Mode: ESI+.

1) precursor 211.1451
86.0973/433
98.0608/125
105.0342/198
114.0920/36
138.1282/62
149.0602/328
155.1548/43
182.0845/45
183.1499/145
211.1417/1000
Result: Neutral losses: CO to 183.1499. By mass alone: 155.1548 C9H19N2+, 138.1282 C9H16N+, 114.0920 C6H12NO+, 98.0608 C5H8NO+, 86.0973 C5H12N+. Formula: undetermined. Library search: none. Eluted at 246 s.

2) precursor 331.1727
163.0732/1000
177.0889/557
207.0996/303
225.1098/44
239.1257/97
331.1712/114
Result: Best ion formula, uncertain: C12H23N6O5+. Eluted at 234 s.
Peak formulas, by exact mass: 207.0996 C7H15N2O5+ (C5H8N4 lost) | 225.1098 C8H13N6O2+ (C4H10O3 lost) | 239.1257 C9H15N6O2+ (C3H8O3 lost) | 331.1712 C12H23N6O5+ (precursor)
Chance of each structure: COCN(COC)c1nc(NC=O)nc(N(COC)COC)n1 as [M+H]+ 0.08 | COCN(CO)c1nc(N(CO)COC)nc(N(CO)COC)n1 as [M+H-H2O]+ 0.06 | COCN(CO)c1nc(N(CO)CO)nc(N(COC)COC)n1 as [M+H-H2O]+ 0.03 | none of these 0.83

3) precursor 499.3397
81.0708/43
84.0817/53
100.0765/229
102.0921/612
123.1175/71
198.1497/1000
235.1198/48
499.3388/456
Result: Ranked ion formulas (unconfirmed): C26H47N2O7+ 0.77. If C26H47N2O7+: main product ions: 235.1198 C10H19O6+, 198.1497 C11H20NO2+, 123.1175 C9H15+, 102.0921 C5H12NO+, 100.0765 C5H10NO+, 84.0817 C5H10N+, 81.0708 C6H9+. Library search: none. Eluted at 233 s.

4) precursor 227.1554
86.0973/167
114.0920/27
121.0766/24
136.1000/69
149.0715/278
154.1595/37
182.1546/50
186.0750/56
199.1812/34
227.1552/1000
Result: Best ion formula, uncertain: C15H19N2+. This scan alone may not settle the call. Eluted at 256 s.

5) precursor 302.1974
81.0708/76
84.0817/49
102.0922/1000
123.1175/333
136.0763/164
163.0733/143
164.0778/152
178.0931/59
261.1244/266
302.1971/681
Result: Ion C15H28NO5+, likely [M+H]+ of C15H27NO5; structure open. Eluted at 217 s.
Peak formulas, by exact mass: 81.0708 C6H9+ | 84.0817 C5H10N+ | 102.0922 C5H12NO+ | 123.1175 C9H15+ (C6H13NO5 lost) | 136.0763 C8H10NO+ (C7H18O4 lost) | 302.1971 C15H28NO5+ (precursor)

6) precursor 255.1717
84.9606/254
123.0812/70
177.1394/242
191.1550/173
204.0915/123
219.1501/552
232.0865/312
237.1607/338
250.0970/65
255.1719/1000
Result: Best ion formula, uncertain: C13H23N2O3+. Eluted at 227 s.
Peak formulas, by exact mass: 123.0812 C8H11O+ (C5H12N2O2 lost) | 177.1394 C11H17N2+ (C2H6O3 lost) | 191.1550 C12H19N2+ (CH2O2 + H2O lost) | 219.1501 C13H19N2O+ (2 H2O lost) | 237.1607 C13H21N2O2+ (H2O lost) | 255.1719 C13H23N2O3+ (precursor)

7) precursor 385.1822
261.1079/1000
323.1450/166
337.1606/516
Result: Best ion formula, uncertain: C13H26N6NaO6+. Eluted at 214 s.
Peak formulas, by exact mass: 261.1079 C8H18N2NaO6+ (C5H8N4 lost) | 323.1450 C11H20N6NaO4+ (C2H6O2 lost) | 337.1606 C12H22N6NaO4+ (CH4O2 lost)
Chance of each structure for C13H26N6O6 [M+Na]+: COCN(COC)c1nc(N(CO)CO)nc(N(COC)COC)n1 0.32 | COCN(CO)c1nc(N(CO)COC)nc(N(COC)COC)n1 0.12 | none of these 0.56

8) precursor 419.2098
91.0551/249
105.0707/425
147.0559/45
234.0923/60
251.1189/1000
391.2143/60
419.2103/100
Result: Best ion formula, uncertain: C24H27N4O3+. Eluted at 264 s.
Peak formulas, by exact mass: 91.0551 C7H7+ | 105.0707 C8H9+ | 147.0559 C8H7N2O+ | 234.0923 C16H12NO+ (C8H15N3O2 lost) | 251.1189 C16H15N2O+ (C8H12N2O2 lost) | 391.2143 C23H27N4O2+ (CO lost) | 419.2103 C24H27N4O3+ (precursor)

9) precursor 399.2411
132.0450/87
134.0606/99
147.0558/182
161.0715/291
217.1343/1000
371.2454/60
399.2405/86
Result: Ranked ion formulas (unconfirmed): C22H31N4O3+ 0.77. The first would be C22H30N4O3 as [M+H]+. If C22H31N4O3+: fragments: 371.2454 C21H31N4O2+, 217.1343 C13H17N2O+, 161.0715 C9H9N2O+, 147.0558 C8H7N2O+, 134.0606 C8H8NO+, 132.0450 C8H6NO+. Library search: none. Eluted at 240 s.

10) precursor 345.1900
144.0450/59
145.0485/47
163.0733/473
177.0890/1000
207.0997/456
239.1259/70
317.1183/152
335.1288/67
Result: Best ion formula, uncertain: C13H25N6O5+. Another ion of the same compound would help confirm this. Eluted at 257 s.
Peak formulas, by exact mass: 144.0450 C9H6NO+ | 163.0733 C6H7N6+ (C7H18O5 lost) | 177.0890 C7H9N6+ (C6H16O5 lost) | 239.1259 C9H15N6O2+ (C4H10O3 lost)

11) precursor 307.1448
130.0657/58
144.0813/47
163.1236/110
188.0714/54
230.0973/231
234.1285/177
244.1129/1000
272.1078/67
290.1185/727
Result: [M+H]+ of C19H18N2O2; best candidate, uncertain: O=C(O)C1Cc2c([nH]c3ccccc23)C(Cc2ccccc2)N1. Eluted at 244 s.
Peak formulas, by exact mass: 130.0657 C9H8N+ (C10H11NO2 lost) | 144.0813 C10H10N+ (C9H9NO2 lost) | 188.0714 C11H10NO2+ (C8H9N lost) | 230.0973 C17H12N+ (C2H7NO2 lost) | 234.1285 C17H16N+ (C2H3NO2 lost) | 244.1129 C18H14N+ (CH5NO2 lost) | 272.1078 C19H14NO+ (H2O + NH3 lost) | 290.1185 C19H16NO2+ (NH3 lost)
Chance of each structure for C19H18N2O2 [M+H]+: O=C(O)C1Cc2c([nH]c3ccccc23)C(Cc2ccccc2)N1 0.70 | none of these 0.30

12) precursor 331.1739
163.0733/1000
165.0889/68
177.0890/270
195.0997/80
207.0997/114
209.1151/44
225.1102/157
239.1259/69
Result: Best ion formula, uncertain: C12H23N6O5+. Eluted at 226 s.
Peak formulas, by exact mass: 163.0733 C6H7N6+ (C6H16O5 lost) | 165.0889 C6H9N6+ (C6H14O5 lost) | 177.0890 C7H9N6+ (C5H14O5 lost) | 195.0997 C7H11N6O+ (C5H12O4 lost) | 207.0997 C7H15N2O5+ (C5H8N4 lost) | 225.1102 C8H13N6O2+ (C4H10O3 lost) | 239.1259 C9H15N6O2+ (C3H8O3 lost)
Chance of each structure: COCN(COC)c1nc(NC=O)nc(N(COC)COC)n1 as [M+H]+ 0.08 | COCN(CO)c1nc(N(CO)COC)nc(N(CO)COC)n1 as [M+H-H2O]+ 0.06 | COCN(CO)c1nc(N(CO)CO)nc(N(COC)COC)n1 as [M+H-H2O]+ 0.03 | none of these 0.83

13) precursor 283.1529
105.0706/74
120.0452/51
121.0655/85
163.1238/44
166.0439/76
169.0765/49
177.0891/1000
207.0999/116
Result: By mass alone: 121.0655 C8H9O+, 105.0706 C8H9+. Formula: undetermined. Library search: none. Eluted at 256 s.

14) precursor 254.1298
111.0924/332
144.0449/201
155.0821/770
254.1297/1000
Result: Ion C15H16N3O+, likely [M+H]+ of C15H15N3O; structure open. Eluted at 250 s.

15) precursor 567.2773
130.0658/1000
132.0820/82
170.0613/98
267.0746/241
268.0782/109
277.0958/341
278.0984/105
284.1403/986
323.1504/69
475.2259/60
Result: Possibly a dimer of the ion at 284.1403. By mass alone: 132.0820 C9H10N+, 130.0658 C9H8N+. Formula: undetermined. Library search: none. Eluted at 218 s.

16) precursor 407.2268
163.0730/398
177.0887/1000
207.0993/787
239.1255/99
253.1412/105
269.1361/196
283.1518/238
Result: Ion C15H31N6O7+, likely [M+H]+ of C15H30N6O7; structure open. Eluted at 266 s.
Peak formulas, by exact mass: 239.1255 C8H19N2O6+ (C7H12N4O lost) | 253.1412 C9H21N2O6+ (C6H10N4O lost) | 269.1361 C9H21N2O7+ (C6H10N4 lost) | 283.1518 C10H23N2O7+ (C5H8N4 lost)
Chance of each structure for C15H30N6O7 [M+H]+: COCOCN(COC)c1nc(N(CO)COC)nc(N(COC)COC)n1 0.49 | none of these 0.51

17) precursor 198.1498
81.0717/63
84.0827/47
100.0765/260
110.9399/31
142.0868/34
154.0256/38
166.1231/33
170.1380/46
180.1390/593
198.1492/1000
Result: Ion C11H20NO2+, likely [M+H]+ of C11H19NO2; structure open. Eluted at 246 s.
Peak formulas, by exact mass: 100.0765 C5H10NO+ (C6H10O lost) | 142.0868 C7H12NO2+ (C4H8 lost) | 166.1231 C10H16NO+ (CH4O lost) | 180.1390 C11H18NO+ (H2O lost) | 198.1492 C11H20NO2+ (precursor)

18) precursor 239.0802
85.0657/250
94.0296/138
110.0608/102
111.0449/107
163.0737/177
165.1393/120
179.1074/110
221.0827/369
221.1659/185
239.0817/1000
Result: Composition C12H12N2NaO2+; not identified further. Another ion of the same compound would help confirm this. Eluted at 218 s.

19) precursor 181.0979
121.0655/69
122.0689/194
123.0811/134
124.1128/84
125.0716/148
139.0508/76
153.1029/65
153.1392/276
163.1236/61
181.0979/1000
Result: Composition C9H13N2O2+; not identified further. Eluted at 219 s.

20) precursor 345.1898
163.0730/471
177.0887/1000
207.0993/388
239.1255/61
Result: Best ion formula, uncertain: C13H25N6O5+. Another ion of the same compound would help confirm this. Eluted at 249 s.
Peak formulas, by exact mass: 207.0993 C7H15N2O5+ (C6H10N4 lost) | 239.1255 C9H15N6O2+ (C4H10O3 lost)

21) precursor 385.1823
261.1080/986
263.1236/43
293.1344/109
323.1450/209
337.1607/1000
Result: Best ion formula, uncertain: C13H26N6NaO6+. Eluted at 237 s.
Peak formulas, by exact mass: 293.1344 C10H18N6NaO3+ (C3H8O3 lost) | 323.1450 C11H20N6NaO4+ (C2H6O2 lost) | 337.1607 C12H22N6NaO4+ (CH4O2 lost)
Chance of each structure for C13H26N6O6 [M+Na]+: COCN(COC)c1nc(N(CO)CO)nc(N(COC)COC)n1 0.32 | COCN(CO)c1nc(N(CO)COC)nc(N(COC)COC)n1 0.12 | none of these 0.56

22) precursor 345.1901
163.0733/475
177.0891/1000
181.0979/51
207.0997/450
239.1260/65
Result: Best ion formula, uncertain: C13H25N6O5+. Another ion of the same compound would help confirm this. Eluted at 273 s.
Peak formulas, by exact mass: 163.0733 C6H7N6+ (C7H18O5 lost) | 177.0891 C7H9N6+ (C6H16O5 lost) | 181.0979 C9H13N2O2+ (C4H12N4O3 lost) | 239.1260 C9H15N6O2+ (C4H10O3 lost)

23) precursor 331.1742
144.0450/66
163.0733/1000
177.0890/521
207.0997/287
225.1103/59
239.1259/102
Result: Best ion formula, uncertain: C12H23N6O5+. Eluted at 242 s.
Peak formulas, by exact mass: 144.0450 C9H6NO+ (C3H17N5O4 lost) | 163.0733 C6H7N6+ (C6H16O5 lost) | 177.0890 C7H9N6+ (C5H14O5 lost) | 225.1103 C8H13N6O2+ (C4H10O3 lost) | 239.1259 C9H15N6O2+ (C3H8O3 lost)
Chance of each structure: COCN(COC)c1nc(NC=O)nc(N(COC)COC)n1 as [M+H]+ 0.08 | COCN(CO)c1nc(N(CO)COC)nc(N(CO)COC)n1 as [M+H-H2O]+ 0.06 | COCN(CO)c1nc(N(CO)CO)nc(N(COC)COC)n1 as [M+H-H2O]+ 0.03 | none of these 0.83

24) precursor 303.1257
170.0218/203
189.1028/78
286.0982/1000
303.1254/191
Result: Ranked ion formulas (unconfirmed): C18H15N4O+ 0.83. The first would be C18H14N4O as [M+H]+. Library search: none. Eluted at 236 s.

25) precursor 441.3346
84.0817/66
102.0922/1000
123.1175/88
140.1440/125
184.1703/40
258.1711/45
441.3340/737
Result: Ion C24H45N2O5+, likely [M+H]+ of C24H44N2O5; structure open. Likely class: Piperidines. Eluted at 228 s.
Peak formulas, by exact mass: 84.0817 C5H10N+ | 102.0922 C5H12NO+ | 123.1175 C9H15+ | 140.1440 C9H18N+ | 184.1703 C11H22NO+ | 258.1711 C13H24NO4+ (C11H21NO lost) | 441.3340 C24H45N2O5+ (precursor)
Chance of each structure for C24H44N2O5 [M+H]+: CC1(C)CC(OC(=O)CCC(=O)OC2CC(C)(C)N(CCO)C(C)(C)C2)CC(C)(C)N1 (in silico) 0.16 | none of these 0.84

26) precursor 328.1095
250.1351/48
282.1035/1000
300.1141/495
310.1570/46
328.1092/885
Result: Ion C20H14N3O2+, likely [M+H]+ of C20H13N3O2; structure open. Eluted at 269 s.
Peak formulas, by exact mass: 282.1035 C19H12N3+ (CH2O2 lost) | 300.1141 C19H14N3O+ (CO lost) | 328.1092 C20H14N3O2+ (precursor)
Chance of each structure for C20H13N3O2 [M+H]+: 1-(1H-indol-3-yl)-9H-pyrido[3,4-b]indole-3-carboxylic acid, O=C(O)c1cc2c([nH]c3ccccc32)c(-c2c[nH]c3ccccc23)n1 0.48 | 1,3-bis(1H-indol-3-yl)pyrrole-2,5-dione, O=C1C=C(c2c[nH]c3ccccc23)C(=O)N1c1c[nH]c2ccccc12 0.13 | Bisindolylmaleimide, O=C1N=C(O)C(c2c[nH]c3ccccc23)=C1c1c[nH]c2ccccc12 0.08 | 1-(1H-indol-5-yl)-9H-pyrido[3,4-b]indole-3-carboxylic acid, O=C(O)c1cc2c([nH]c3ccccc32)c(-c2ccc3[nH]ccc3c2)n1 0.06 | none of these 0.25

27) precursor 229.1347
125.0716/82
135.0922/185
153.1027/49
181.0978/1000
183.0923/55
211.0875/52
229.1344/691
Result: Best ion formula, uncertain: C14H17N2O+. Eluted at 279 s.

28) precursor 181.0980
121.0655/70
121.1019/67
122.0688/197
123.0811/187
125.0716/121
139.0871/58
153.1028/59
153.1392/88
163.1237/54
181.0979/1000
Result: Composition C9H13N2O2+; not identified further. Eluted at 226 s.
Peak formulas, by exact mass: 121.0655 C8H9O+ (CH4N2O lost) | 123.0811 C8H11O+ (CH2N2O lost) | 125.0716 C6H9N2O+ (C3H4O lost) | 139.0871 C7H11N2O+ (C2H2O lost) | 153.1028 C8H13N2O+ (CO lost) | 181.0979 C9H13N2O2+ (precursor)

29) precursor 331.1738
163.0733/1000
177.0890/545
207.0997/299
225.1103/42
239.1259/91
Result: Best ion formula, uncertain: C12H23N6O5+. Eluted at 214 s.
Peak formulas, by exact mass: 163.0733 C6H7N6+ (C6H16O5 lost) | 177.0890 C7H9N6+ (C5H14O5 lost) | 225.1103 C8H13N6O2+ (C4H10O3 lost) | 239.1259 C9H15N6O2+ (C3H8O3 lost)
Chance of each structure: COCN(COC)c1nc(NC=O)nc(N(COC)COC)n1 as [M+H]+ 0.08 | COCN(CO)c1nc(N(CO)COC)nc(N(CO)COC)n1 as [M+H-H2O]+ 0.06 | COCN(CO)c1nc(N(CO)CO)nc(N(COC)COC)n1 as [M+H-H2O]+ 0.03 | none of these 0.83

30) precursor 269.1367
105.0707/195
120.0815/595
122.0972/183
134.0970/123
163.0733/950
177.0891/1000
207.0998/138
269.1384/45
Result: By mass alone: 134.0970 C9H12N+, 122.0972 C8H12N+, 120.0815 C8H10N+, 105.0707 C8H9+. Formula: undetermined. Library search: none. Eluted at 267 s.

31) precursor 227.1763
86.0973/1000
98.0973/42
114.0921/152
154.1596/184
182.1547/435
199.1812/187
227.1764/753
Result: [M+H]+ of C12H22N2O2; a weak lead is Cyclo(L-leucyl-leucyl), CC(C)CC1NC(=O)C(CC(C)C)NC1=O or something close to it. Eluted at 250 s.
Peak formulas, by exact mass: 86.0973 C5H12N+ (C7H11NO2 lost) | 98.0973 C6H12N+ (C6H11NO2 lost) | 114.0921 C6H12NO+ (C6H11NO lost) | 154.1596 C10H20N+ (C2H3NO2 lost) | 182.1547 C11H20NO+ (CH3NO lost) | 199.1812 C11H23N2O+ (CO lost) | 227.1764 C12H23N2O2+ (precursor)
Chance of each structure for C12H22N2O2 [M+H]+: Cyclo(L-leucyl-leucyl), CC(C)CC1NC(=O)C(CC(C)C)NC1=O 0.51 | Cyclo-(Leu-Ile), CCC(C)C1N=C(O)C(CC(C)C)N=C1O 0.04 | none of these 0.45

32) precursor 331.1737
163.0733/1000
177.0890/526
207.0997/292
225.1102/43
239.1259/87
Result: Best ion formula, uncertain: C12H23N6O5+. Eluted at 249 s.
Peak formulas, by exact mass: 163.0733 C6H7N6+ (C6H16O5 lost) | 177.0890 C7H9N6+ (C5H14O5 lost) | 207.0997 C7H15N2O5+ (C5H8N4 lost) | 225.1102 C8H13N6O2+ (C4H10O3 lost) | 239.1259 C9H15N6O2+ (C3H8O3 lost)
Chance of each structure: COCN(COC)c1nc(NC=O)nc(N(COC)COC)n1 as [M+H]+ 0.08 | COCN(CO)c1nc(N(CO)COC)nc(N(CO)COC)n1 as [M+H-H2O]+ 0.06 | COCN(CO)c1nc(N(CO)CO)nc(N(COC)COC)n1 as [M+H-H2O]+ 0.03 | none of these 0.83

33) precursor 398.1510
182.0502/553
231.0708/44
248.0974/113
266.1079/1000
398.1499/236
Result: Likely 2-Methylthioribosyl-trans-zeatin, CSc1nc(NCC=C(C)CO)c2ncn(C3OC(CO)C(O)C3O)c2n1 (C16H23N5O5S, [M+H]+). Eluted at 220 s.
Peak formulas, by exact mass: 182.0502 C6H8N5S+ | 266.1079 C11H16N5OS+ (*n1cnc2c(NCC=C(C)CO)nc(SC)nc21) | 398.1499 C16H24N5O5S+ (precursor)
Chance of each structure for C16H23N5O5S [M+H]+: 2-Methylthioribosyl-trans-zeatin, CSc1nc(NCC=C(C)CO)c2ncn(C3OC(CO)C(O)C3O)c2n1 0.71 | none of these 0.29

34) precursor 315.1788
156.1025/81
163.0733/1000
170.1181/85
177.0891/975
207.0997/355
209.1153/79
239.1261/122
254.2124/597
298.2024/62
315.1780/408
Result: Composition C12H23N6O4+; not identified further. Another ion of the same compound would help confirm this. Eluted at 263 s.

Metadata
The study covers: Epicoccum, Bacillus
MS platform: Q Exactive
Preparation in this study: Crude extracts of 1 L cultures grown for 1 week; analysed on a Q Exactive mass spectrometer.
Sample metadata: material: crude extract of culture; time: 1 week
Study: Florida Citrus Strains crude extracts - 02212020
